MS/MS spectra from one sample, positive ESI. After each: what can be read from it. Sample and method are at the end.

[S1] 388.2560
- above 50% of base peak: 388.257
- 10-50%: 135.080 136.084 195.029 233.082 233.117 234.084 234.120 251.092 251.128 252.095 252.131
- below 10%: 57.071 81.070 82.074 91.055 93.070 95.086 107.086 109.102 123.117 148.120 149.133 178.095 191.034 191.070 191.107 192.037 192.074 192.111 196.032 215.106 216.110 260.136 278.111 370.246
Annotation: Neutral losses: H2O to 370.246. Low-mass fragments fit 123.117 C9H15+, 107.086 C8H11+, 91.055 C7H7+, 81.070 C6H9+, 57.071 C4H9+. Commonly read as 91.055 (benzyl or tropylium), though other structures fit. tR 542 s.

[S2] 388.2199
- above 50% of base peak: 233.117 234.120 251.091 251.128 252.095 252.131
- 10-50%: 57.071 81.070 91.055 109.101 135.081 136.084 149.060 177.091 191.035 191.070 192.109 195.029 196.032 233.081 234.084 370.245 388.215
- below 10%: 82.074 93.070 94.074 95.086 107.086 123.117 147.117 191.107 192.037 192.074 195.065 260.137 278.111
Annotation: Low-mass fragments fit 135.081 C9H11O+, 109.101 C8H13+, 91.055 C7H7+, 81.070 C6H9+, 57.071 C4H9+. Commonly read as 91.055 (benzyl or tropylium), though other structures fit. tR 542 s.

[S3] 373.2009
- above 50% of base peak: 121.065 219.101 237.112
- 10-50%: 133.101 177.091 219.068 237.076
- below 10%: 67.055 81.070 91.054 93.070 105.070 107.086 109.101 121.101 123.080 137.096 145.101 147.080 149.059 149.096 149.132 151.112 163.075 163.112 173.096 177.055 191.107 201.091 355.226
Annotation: Likely formula C22H28O5 ([M+H]+, ion C22H29O5+). Estimated probability 0.85. tR 530 s.
Structure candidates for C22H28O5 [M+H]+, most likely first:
  14% meprednisone, CC1CC2C3CCC4=CC(=O)C=CC4(C)C3C(=O)CC2(C)C1(O)C(=O)CO
  86% other

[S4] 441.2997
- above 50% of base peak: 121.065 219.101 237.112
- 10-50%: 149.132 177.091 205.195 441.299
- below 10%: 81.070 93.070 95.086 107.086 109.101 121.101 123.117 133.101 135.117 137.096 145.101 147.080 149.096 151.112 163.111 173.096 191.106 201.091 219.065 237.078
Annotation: Tentative composition C26H42NaO4+. Likely class: Benzene and substituted derivatives. This ion alone may not settle the call. Estimated probability 0.85. tR 573 s.

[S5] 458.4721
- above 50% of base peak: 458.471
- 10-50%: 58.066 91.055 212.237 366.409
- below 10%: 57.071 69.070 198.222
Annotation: Peaks explained: 366.409 C25H52N+, 91.055 C7H7+, 58.066 C3H8N+. [M]+ of C32H60N; a weak lead is benzyl-didodecyl-methylazanium, CCCCCCCCCCCC[N+](C)(CCCCCCCCCCCC)Cc1ccccc1 or something close to it. Likely class: Benzene and substituted derivatives. Estimated probability 0.54. tR 568 s.
Structure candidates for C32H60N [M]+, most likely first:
  54% benzyl-didodecyl-methylazanium, CCCCCCCCCCCC[N+](C)(CCCCCCCCCCCC)Cc1ccccc1
  15% benzyl-dimethyl-tricosylazanium, CCCCCCCCCCCCCCCCCCCCCCC[N+](C)(C)Cc1ccccc1
  31% other

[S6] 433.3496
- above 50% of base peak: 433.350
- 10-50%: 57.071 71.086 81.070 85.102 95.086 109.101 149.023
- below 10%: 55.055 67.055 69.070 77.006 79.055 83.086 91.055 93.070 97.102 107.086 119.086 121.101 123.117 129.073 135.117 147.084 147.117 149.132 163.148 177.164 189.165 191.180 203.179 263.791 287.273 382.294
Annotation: Low-mass fragments fit 109.101 C8H13+, 95.086 C7H11+, 85.102 C6H13+, 71.086 C5H11+, 57.071 C4H9+. tR 578 s.

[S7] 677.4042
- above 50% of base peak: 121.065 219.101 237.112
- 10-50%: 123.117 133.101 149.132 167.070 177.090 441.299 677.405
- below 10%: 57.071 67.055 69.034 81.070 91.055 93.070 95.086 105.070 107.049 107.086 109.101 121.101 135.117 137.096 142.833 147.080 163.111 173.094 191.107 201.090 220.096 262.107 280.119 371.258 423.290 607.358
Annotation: Low-mass fragments fit 133.101 C10H13+, 123.117 C9H15+, 121.065 C8H9O+, 105.070 C8H9+, 95.086 C7H11+. tR 614 s.

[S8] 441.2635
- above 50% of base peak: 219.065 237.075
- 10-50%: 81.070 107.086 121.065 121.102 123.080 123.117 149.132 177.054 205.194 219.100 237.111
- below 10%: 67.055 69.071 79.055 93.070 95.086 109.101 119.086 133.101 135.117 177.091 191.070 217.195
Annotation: Tentative composition C27H37O5+. The call may need more than this one scan. Estimated probability 0.62. tR 557 s.

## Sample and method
Mass spectrometer: Q Exactive Plus
Study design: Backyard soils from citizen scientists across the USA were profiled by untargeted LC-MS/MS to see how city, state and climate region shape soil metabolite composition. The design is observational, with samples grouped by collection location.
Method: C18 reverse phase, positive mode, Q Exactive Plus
State: CA
Material: backyard soil
Extract: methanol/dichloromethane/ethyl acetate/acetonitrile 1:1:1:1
Setting: city: Ladera Ranch
Title: Universtiy of Oklahoma USA soils 2019
